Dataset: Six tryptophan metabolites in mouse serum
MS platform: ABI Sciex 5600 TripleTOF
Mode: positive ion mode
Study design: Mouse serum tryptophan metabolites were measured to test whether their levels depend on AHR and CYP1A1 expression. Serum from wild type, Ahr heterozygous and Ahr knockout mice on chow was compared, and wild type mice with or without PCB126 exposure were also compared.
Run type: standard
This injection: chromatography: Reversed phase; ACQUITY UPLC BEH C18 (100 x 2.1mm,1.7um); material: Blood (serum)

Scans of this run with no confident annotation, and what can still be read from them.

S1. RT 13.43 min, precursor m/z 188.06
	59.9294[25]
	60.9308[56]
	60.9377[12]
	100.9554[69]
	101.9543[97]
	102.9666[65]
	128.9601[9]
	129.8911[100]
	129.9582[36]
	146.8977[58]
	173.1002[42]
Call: Likely inorganic or metal-containing ion.

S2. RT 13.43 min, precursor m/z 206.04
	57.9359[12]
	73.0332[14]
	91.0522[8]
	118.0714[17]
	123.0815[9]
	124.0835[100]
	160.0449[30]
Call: Likely inorganic or metal-containing ion. A better scan would help confirm this.

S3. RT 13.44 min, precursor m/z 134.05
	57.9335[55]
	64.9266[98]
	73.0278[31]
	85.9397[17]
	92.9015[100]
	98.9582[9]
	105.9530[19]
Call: Likely inorganic or metal-containing ion.
